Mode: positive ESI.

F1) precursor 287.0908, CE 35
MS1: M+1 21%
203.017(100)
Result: Ion formula probably C16H15O5+. A better scan would help confirm this. Much of the strong signal is not assigned to this ion. RT = 77.4 min

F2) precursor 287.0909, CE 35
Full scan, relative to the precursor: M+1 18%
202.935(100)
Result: Ion formula probably C16H15O5+. A better scan would help confirm this. Much of the strong signal is not assigned to this ion. RT = 77.5 min

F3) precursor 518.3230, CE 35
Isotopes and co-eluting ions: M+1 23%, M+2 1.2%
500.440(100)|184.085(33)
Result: Ion formula probably C26H49NO7P+. A better scan would help confirm this. Much of the strong signal is not assigned to this ion. RT = 77.5 min

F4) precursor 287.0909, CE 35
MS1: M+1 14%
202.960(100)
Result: Ion formula probably C16H15O5+. A better scan would help confirm this. Much of the strong signal is not assigned to this ion. RT = 77.5 min

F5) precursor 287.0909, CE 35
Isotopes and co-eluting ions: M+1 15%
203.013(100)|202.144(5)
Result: Ion formula probably C16H15O5+. A better scan would help confirm this. Estimated probability 0.88. RT = 77.5 min.
Candidates for C16H14O5 [M+H]+, with the chance of each: Oxypeucedanin, CC1(C)OC1COc1c2ccoc2cc2oc(=O)ccc12 21%; Pabulenol, C=C(C)C(O)COc1c2ccoc2cc2oc(=O)ccc12 3%; not listed 76%

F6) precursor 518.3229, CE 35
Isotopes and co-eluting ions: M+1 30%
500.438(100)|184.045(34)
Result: Ion formula probably C26H49NO7P+. A better scan would help confirm this. Much of the strong signal is not assigned to this ion. RT = 77.6 min

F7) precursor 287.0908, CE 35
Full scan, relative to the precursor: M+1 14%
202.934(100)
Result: Ion formula probably C16H15O5+. A better scan would help confirm this. Much of the strong signal is not assigned to this ion. RT = 77.6 min

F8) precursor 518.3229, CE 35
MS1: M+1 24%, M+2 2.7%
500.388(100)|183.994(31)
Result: Ion formula probably C26H49NO7P+. A better scan would help confirm this. Much of the strong signal is not assigned to this ion. RT = 77.6 min

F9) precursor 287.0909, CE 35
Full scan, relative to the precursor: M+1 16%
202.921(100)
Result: Ion formula probably C16H15O5+. A better scan would help confirm this. Much of the strong signal is not assigned to this ion. RT = 77.6 min

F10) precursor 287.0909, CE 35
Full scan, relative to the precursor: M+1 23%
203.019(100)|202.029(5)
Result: Ion formula probably C16H15O5+. A better scan would help confirm this. Much of the strong signal is not assigned to this ion. RT = 77.6 min

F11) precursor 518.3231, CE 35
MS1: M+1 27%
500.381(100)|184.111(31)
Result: Ion formula probably C26H49NO7P+. A better scan would help confirm this. Much of the strong signal is not assigned to this ion. RT = 77.6 min

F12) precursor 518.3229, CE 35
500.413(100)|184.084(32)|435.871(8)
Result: Ion formula probably C26H49NO7P+. A better scan would help confirm this. Much of the strong signal is not assigned to this ion. The spectrum may be mixed. RT = 77.7 min

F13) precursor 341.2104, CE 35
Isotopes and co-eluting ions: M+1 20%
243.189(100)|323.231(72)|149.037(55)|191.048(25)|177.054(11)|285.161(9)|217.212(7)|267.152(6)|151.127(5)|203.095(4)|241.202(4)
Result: Ion formula probably C22H29O3+. Another ion of the same compound would help confirm this. Much of the strong signal is not assigned to this ion. RT = 78.2 min

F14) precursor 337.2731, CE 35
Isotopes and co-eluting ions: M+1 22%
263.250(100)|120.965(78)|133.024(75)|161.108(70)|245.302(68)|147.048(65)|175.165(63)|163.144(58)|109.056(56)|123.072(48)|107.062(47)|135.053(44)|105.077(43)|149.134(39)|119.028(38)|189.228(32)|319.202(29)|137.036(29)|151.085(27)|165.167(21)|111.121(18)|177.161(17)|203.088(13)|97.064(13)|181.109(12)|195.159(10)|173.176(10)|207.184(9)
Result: Ion formula probably C21H37O3+. A better scan would help confirm this. Much of the strong signal is not assigned to this ion. RT = 78.2 min

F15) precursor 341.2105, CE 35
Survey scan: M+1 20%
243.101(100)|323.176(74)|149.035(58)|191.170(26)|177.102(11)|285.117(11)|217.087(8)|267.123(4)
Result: Ion formula probably C22H29O3+. Much of the strong signal is not assigned to this ion. RT = 78.2 min

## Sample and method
Listed for the study as a whole: Petroselinum crispum, blank sample
Acquired on: LTQ-FT (Thermo Fisher Scientific)
Sample: cultivar: Paramount; treatment: cultivation shelf grown, 34S labeled; organism: Petroselinum crispum
Data set: LC-MS analysis of parsley
